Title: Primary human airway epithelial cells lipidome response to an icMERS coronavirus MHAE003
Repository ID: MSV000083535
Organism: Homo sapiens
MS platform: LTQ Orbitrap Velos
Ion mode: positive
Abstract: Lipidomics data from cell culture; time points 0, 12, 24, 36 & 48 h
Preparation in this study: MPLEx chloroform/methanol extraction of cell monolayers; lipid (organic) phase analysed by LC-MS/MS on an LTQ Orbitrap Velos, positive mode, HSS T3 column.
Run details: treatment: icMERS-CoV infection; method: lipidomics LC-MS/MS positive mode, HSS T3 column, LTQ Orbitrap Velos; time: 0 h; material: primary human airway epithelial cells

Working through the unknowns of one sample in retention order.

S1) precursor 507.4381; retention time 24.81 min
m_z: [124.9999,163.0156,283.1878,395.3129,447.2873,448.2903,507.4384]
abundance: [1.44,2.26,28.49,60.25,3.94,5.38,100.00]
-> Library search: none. Tentative formulas, best first: C30H60NaO4+, score 0.14.

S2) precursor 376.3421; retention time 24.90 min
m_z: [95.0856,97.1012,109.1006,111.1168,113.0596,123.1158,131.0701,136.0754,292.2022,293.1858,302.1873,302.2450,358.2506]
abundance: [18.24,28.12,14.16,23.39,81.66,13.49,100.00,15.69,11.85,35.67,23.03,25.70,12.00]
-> Peaks explained: 131.0701 C6H11O3+, 113.0596 C6H9O2+, 97.1012 C7H13+. Best ion formula, uncertain: C21H46NO4+.
Chance of each structure for C21H42O4 [M+NH4]+: 2-methyl-6-[(2R)-pentadecan-2-yl]oxyoxane-3,5-diol, CCCCCCCCCCCCCC(C)OC1OC(C)C(O)CC1O: 49%; not listed: 51%

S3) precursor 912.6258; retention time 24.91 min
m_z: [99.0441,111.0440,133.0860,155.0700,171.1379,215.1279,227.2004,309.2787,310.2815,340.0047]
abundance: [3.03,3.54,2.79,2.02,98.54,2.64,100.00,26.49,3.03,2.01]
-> Assigned ions: 227.2004 C14H27O2+, 171.1379 C10H19O2+. Best ion formula, uncertain: C46H90NO16+.

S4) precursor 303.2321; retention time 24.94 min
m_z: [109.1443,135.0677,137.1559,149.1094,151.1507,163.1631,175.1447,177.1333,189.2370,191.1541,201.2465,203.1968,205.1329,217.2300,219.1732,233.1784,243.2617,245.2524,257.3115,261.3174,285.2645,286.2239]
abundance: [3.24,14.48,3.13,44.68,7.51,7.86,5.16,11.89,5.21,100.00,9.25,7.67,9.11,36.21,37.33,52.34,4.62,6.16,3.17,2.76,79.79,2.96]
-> Ion formula C20H31O2+; adduct and structure open. A better scan would help confirm this. Some main peaks are unassigned, so the spectrum may be mixed.

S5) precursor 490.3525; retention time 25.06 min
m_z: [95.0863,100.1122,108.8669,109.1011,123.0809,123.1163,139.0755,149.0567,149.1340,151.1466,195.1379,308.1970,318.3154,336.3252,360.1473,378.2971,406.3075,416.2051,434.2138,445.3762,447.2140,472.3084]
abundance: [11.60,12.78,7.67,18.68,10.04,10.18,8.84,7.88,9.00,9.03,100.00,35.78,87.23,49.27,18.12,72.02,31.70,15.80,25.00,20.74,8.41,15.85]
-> Best ion formula, uncertain: C29H48NO5+.

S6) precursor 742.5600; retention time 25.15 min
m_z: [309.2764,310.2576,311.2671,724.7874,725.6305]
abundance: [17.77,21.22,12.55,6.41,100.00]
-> Best ion formula, uncertain: C38H78NO12+. What was isolated is the M+2 isotope of that ion.

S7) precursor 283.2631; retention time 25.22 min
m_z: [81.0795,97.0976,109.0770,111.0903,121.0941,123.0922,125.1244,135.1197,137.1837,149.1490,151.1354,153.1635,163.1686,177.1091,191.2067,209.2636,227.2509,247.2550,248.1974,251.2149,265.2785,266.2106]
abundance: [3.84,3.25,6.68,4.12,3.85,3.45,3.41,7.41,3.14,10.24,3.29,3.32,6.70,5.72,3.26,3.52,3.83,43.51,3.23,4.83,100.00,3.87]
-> Best ion formula, uncertain: C18H35O2+. Some main peaks are unassigned, so the spectrum may be mixed.

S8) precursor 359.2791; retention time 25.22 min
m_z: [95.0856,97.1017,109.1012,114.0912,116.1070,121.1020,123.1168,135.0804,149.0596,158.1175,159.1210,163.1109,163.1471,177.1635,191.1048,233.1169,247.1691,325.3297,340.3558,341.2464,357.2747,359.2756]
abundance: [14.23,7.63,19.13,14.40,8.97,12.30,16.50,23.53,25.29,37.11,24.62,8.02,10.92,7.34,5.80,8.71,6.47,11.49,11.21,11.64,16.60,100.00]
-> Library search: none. No formula scored well. Fragments with one fitting formula: 123.1168 C9H15+, 121.1020 C9H13+, 109.1012 C8H13+, 97.1017 C7H13+, 95.0856 C7H11+.

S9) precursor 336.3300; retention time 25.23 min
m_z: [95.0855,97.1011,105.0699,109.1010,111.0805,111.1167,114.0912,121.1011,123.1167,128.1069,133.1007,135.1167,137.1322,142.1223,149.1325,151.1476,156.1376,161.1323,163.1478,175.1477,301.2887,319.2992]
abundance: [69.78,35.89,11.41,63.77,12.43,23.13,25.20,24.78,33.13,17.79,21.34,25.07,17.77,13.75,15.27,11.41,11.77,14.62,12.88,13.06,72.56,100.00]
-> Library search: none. No formula scored well. Fragments with one fitting formula: 135.1167 C10H15+, 133.1007 C10H13+, 123.1167 C9H15+, 121.1011 C9H13+, 111.1167 C8H15+, 109.1010 C8H13+, 97.1011 C7H13+, 95.0855 C7H11+.

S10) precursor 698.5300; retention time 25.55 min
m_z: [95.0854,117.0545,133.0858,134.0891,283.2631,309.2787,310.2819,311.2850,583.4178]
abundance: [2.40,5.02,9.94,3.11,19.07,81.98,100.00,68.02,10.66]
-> Best ion formula, uncertain: C36H74NO11+. What was isolated is the M+2 isotope of that ion.

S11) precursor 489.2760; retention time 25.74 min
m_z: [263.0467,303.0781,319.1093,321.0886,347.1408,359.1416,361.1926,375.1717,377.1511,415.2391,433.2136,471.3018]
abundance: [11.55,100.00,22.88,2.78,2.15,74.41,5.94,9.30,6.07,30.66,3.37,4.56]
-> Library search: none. Tentative formulas, best first: C28H42O5P+, score 0.31.

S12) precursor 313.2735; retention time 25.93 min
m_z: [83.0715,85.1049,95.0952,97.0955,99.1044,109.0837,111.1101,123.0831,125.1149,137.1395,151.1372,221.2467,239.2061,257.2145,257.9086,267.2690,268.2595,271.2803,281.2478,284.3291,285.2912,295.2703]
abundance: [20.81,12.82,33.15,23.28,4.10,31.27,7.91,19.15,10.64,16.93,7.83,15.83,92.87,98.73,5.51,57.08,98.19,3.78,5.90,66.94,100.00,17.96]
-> Assigned ions: 281.2478 C18H33O2+, 267.2690 C18H35O+. Best ion formula, uncertain: C19H37O3+. Some main peaks are unassigned, so the spectrum may be mixed.

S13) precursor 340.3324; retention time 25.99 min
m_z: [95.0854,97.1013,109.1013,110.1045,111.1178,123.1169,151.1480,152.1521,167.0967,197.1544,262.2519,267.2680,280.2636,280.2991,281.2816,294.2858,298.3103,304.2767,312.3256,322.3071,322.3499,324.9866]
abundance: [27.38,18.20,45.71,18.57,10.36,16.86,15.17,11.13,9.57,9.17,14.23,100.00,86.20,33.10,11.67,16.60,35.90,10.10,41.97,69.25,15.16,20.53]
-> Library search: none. No formula scored well. Fragments with one fitting formula: 151.1480 C11H19+, 123.1169 C9H15+, 111.1178 C8H15+, 109.1013 C8H13+, 97.1013 C7H13+, 95.0854 C7H11+.

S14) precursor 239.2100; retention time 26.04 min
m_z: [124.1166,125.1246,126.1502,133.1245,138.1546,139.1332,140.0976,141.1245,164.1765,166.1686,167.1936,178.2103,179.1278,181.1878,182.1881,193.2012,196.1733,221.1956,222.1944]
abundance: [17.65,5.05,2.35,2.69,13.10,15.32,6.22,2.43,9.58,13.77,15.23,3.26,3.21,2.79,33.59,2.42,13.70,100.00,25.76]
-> Ion formula C14H27N2O+; adduct and structure open. A better scan would help confirm this. Some main peaks are unassigned, so the spectrum may be mixed.

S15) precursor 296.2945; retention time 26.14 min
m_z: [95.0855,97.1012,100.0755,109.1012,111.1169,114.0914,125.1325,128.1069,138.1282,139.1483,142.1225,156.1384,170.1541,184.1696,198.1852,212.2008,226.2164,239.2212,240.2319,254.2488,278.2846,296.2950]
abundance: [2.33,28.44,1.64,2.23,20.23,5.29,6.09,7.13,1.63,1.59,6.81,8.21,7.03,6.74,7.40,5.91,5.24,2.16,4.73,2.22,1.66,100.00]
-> Assigned ions: 198.1852 C12H24NO+, 170.1541 C10H20NO+, 156.1384 C9H18NO+, 128.1069 C7H14NO+, 111.1169 C8H15+, 97.1012 C7H13+. Likely formula C19H37NO ([M+H]+, ion C19H38NO+).

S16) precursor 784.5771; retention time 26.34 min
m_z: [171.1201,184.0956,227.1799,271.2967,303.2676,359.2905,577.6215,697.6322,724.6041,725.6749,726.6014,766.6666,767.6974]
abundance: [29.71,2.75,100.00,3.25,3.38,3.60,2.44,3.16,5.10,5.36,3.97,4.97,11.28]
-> [M+NH4]+ of C40H78O13; a weak lead is CCCCCCCCCCCC(=O)OCCOCCOCCOCCOCCOCCOCCOCCOCCOCCOC(=O)CCCCCCC or something close to it. Class: Glycerolipids. A better scan would help confirm this.
Chance of each structure for C40H78O13 [M+NH4]+: CCCCCCCCCCCC(=O)OCCOCCOCCOCCOCCOCCOCCOCCOCCOCCOC(=O)CCCCCCC: 68%; CCCCCCCCCCCC(=O)OCCOCCOCCOCCOCCOCCOCCOCCOCCOCCOC(=O)C(CC)CCCC: 4%; not listed: 28%

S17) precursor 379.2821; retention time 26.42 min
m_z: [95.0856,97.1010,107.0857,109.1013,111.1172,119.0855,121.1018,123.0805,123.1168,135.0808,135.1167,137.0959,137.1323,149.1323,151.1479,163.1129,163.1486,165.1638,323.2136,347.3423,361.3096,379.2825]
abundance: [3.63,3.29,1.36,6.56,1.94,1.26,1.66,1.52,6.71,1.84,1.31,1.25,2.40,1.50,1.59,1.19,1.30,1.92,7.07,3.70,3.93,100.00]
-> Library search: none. No formula scored well. Fragments with one fitting formula: 165.1638 C12H21+, 137.1323 C10H17+, 135.0808 C9H11O+, 123.1168 C9H15+, 111.1172 C8H15+, 109.1013 C8H13+, 97.1010 C7H13+, 95.0856 C7H11+.

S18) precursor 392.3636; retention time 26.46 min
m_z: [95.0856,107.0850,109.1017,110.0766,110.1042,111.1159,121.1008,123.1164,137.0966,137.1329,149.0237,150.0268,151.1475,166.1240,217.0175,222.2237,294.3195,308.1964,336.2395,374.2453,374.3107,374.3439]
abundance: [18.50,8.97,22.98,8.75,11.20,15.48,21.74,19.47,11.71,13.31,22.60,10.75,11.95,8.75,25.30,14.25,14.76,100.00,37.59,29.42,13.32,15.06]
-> Best ion formula, uncertain: C24H46N3O+. A better scan would help confirm this.

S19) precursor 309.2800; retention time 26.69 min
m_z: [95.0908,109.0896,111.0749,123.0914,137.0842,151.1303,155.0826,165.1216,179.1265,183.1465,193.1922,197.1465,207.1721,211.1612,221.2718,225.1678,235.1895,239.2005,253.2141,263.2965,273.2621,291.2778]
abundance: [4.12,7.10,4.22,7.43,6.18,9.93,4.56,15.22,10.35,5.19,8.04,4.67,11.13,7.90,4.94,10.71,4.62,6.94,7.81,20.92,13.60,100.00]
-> Ion formula C20H37O2+; adduct and structure open. A better scan would help confirm this. Some main peaks are unassigned, so the spectrum may be mixed.

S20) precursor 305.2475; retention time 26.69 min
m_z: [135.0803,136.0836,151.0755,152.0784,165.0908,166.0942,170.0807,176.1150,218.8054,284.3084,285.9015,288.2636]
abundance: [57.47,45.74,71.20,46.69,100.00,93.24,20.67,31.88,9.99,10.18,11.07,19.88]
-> Peaks explained: 165.0908 C10H13O2+, 151.0755 C9H11O2+. Ion formula C20H33O2+; adduct and structure open.

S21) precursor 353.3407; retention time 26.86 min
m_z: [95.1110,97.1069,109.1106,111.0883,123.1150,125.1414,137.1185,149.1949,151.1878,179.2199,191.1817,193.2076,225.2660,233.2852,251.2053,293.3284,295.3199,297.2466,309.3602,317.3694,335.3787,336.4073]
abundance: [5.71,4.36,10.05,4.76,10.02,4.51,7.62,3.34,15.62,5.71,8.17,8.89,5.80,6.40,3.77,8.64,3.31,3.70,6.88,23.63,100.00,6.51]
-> Ion formula C23H45O2+; adduct and structure open. A better scan would help confirm this. Some main peaks are unassigned, so the spectrum may be mixed.

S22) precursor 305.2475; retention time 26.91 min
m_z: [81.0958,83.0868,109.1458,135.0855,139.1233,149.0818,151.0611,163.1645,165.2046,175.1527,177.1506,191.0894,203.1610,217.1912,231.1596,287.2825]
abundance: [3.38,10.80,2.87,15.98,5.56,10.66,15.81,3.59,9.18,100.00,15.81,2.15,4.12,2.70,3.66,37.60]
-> Ion formula C20H33O2+; adduct and structure open. A better scan would help confirm this. Some main peaks are unassigned, so the spectrum may be mixed.
